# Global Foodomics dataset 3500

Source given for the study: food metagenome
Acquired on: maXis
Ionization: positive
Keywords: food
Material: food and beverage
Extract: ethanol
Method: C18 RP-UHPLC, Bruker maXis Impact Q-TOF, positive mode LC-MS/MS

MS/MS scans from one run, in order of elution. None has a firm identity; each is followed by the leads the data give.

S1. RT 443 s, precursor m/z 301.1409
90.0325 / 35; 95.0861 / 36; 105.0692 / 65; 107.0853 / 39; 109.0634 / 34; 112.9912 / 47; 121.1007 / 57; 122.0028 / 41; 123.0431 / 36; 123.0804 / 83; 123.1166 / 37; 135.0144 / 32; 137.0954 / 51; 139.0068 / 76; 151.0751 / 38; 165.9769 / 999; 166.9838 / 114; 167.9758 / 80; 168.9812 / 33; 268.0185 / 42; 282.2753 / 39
Composition C16H22NaO4+; not identified further. Another ion of the same compound would help confirm this. Much of the strong signal is not assigned to this ion.

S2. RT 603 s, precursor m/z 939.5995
123.0403 / 36; 137.0571 / 29; 181.0848 / 16; 197.0817 / 23; 209.0780 / 20; 211.0941 / 21 C9H16NaO4+; 223.0939 / 18 C10H16NaO4+; 237.1102 / 14; 251.1260 / 17 C12H20NaO4+; 283.1165 / 26 C14H19O6+; 295.1545 / 14 C16H23O5+; 339.1422 / 15 C15H24NaO7+; 345.1530 / 18 C16H25O8+; 357.1531 / 17 C17H25O8+; 367.1707 / 15; 455.2279 / 14 C23H35O9+; 471.2181 / 20 C21H36NaO10+; 487.2101 / 18; 505.2224 / 14 C30H33O7+; 937.4632 / 17; 937.5851 / 51; 939.5975 / 999 precursor
Tentative composition C56H84NaO10+. Another ion of the same compound would help confirm this.

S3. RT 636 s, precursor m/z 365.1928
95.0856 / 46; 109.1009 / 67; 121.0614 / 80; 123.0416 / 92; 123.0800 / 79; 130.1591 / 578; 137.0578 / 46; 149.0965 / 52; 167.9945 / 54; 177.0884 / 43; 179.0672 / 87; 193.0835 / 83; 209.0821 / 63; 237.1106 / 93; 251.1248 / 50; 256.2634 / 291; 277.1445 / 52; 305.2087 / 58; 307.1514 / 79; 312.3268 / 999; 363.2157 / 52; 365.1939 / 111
Low-mass fragments fit 130.1591 C8H20N+, 109.1009 C8H13+.

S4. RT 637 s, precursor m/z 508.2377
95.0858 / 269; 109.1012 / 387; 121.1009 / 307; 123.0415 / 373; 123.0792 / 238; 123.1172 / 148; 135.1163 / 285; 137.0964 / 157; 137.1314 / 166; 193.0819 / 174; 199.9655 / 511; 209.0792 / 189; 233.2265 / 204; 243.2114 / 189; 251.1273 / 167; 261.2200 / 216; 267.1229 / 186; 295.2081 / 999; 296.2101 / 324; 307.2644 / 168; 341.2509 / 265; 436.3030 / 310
Low-mass fragments fit 137.0964 C9H13O+, 135.1163 C10H15+, 123.1172 C9H15+, 121.1009 C9H13+, 109.1012 C8H13+, 95.0858 C7H11+.

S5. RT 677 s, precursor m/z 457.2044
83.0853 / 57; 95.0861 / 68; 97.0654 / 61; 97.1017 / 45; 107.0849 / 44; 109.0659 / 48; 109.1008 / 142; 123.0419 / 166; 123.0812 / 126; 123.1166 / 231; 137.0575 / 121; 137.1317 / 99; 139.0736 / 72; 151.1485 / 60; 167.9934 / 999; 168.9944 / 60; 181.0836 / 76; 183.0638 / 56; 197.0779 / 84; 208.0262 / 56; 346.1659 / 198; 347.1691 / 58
Low-mass fragments fit 151.1485 C11H19+, 123.1166 C9H15+, 109.1008 C8H13+, 83.0853 C6H11+.
